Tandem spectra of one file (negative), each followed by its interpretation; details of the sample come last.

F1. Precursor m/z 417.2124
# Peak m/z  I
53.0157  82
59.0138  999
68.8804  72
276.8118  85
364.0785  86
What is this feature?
Best ion formula, uncertain: C20H33O9-. The spectrum may be mixed. Elutes at 1244 s. Energy setting: 30.
Assigned peaks: 59.0138 = C2H3O2-

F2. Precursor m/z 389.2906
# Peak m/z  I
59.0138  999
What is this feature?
The ion is C21H41O6-. This scan alone may not settle the call. The spectrum may be mixed. Elutes at 1243 s. Energy setting: 30.
Assigned peaks: 59.0138 = C2H3O2-

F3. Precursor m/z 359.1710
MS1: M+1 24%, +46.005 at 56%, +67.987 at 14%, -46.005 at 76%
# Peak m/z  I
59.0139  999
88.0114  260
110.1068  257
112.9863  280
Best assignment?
Best ion formula, uncertain: C17H27O8-. Elutes at 1244 s. Energy setting: 30.
Assigned peaks: 59.0139 = C2H3O2-

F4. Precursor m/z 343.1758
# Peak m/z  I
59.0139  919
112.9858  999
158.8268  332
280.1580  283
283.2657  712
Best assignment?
Best ion formula, uncertain: C17H27O7-. Much of the strong signal is not assigned to this ion. The spectrum may be mixed. Elutes at 1244 s. Energy setting: 30.

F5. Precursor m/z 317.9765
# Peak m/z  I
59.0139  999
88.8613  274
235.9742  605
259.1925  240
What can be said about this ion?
Likely salt cluster ion: C6H11NO8PNaK-. This scan alone may not settle the call. The spectrum may be mixed. Elutes at 1242 s. Energy setting: 30.

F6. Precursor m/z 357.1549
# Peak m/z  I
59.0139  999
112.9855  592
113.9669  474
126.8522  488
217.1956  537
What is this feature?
Best ion formula, uncertain: C17H25O8-. Much of the strong signal is not assigned to this ion. The spectrum may be mixed. Elutes at 1244 s. Energy setting: 30.

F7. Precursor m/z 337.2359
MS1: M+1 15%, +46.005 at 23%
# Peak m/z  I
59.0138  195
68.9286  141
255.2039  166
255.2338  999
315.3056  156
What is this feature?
C18H34NaO4-; most likely C17H34O2 as [M-H+HCOONa]-. No structure assigned. This ion alone may not settle the call. Elutes at 1243 s. Energy setting: 30.
Assigned peaks: 59.0138 = C2H3O2- | 255.2338 = C16H31O2- loss of C2H3NaO2

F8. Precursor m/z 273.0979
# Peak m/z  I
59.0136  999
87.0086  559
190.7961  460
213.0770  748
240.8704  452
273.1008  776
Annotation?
The ion is C12H17O7-. This scan alone may not settle the call. The spectrum may be mixed. Elutes at 1244 s. Energy setting: 30.
Assigned peaks: 59.0136 = C2H3O2- | 87.0086 = C3H3O3- loss of C9H14O4 | 213.0770 = C10H13O5- loss of C2H4O2 | 273.1008 = C12H17O7- precursor

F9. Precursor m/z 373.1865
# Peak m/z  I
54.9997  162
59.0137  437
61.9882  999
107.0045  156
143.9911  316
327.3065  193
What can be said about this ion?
Best ion formula, uncertain: C18H29O8-. This scan alone may not settle the call. Much of the strong signal is not assigned to this ion. The spectrum may be mixed. Elutes at 1243 s. Energy setting: 30.

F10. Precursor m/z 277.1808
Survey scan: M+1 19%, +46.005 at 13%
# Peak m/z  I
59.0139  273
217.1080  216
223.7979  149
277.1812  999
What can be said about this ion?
The ion is C17H25O3-. Elutes at 1244 s. Energy setting: 30.

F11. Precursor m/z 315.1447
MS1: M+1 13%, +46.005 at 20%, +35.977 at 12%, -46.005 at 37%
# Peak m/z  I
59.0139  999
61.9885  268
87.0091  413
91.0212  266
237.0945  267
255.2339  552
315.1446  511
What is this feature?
The ion is C15H23O7-. This scan alone may not settle the call. Elutes at 1243 s. Energy setting: 30.
Assigned peaks: 59.0139 = C2H3O2- | 87.0091 = C3H3O3- | 315.1446 = C15H23O7- precursor

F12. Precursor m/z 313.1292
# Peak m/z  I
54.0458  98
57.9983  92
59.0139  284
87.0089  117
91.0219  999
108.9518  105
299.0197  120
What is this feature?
Best ion formula, uncertain: C15H21O7-. This ion alone may not settle the call. Much of the strong signal is not assigned to this ion. The spectrum may be mixed. Elutes at 1244 s. Energy setting: 30.

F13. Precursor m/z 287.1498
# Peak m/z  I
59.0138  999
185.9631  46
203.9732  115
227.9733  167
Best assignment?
Best ion formula, uncertain: C14H23O6-. The spectrum may be mixed. Elutes at 1244 s. Energy setting: 30.
Assigned peaks: 59.0138 = C2H3O2-

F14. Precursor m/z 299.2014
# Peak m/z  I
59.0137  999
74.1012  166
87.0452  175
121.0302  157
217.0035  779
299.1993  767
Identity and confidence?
No formula scored well. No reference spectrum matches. The spectrum may be mixed. Elutes at 1243 s. Energy setting: 30.

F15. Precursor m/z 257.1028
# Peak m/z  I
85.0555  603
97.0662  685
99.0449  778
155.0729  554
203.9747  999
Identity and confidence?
Best ion formula, uncertain: C12H17O6-. The spectrum may be mixed. Elutes at 1244 s. Energy setting: 30.

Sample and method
Organism or sample type: Caenorhabditis elegans
MS platform: Thermo Orbitrap ID-X Tribrid
This injection: genotype: osm-8(dr170) mutant; time: day 1 adult; method: negative mode lipidomics, C18; medium: NGM plates with OP50, 51 mM NaCl; material: whole worms (day 1 adults); sample source: C.Elegans tissue
Study: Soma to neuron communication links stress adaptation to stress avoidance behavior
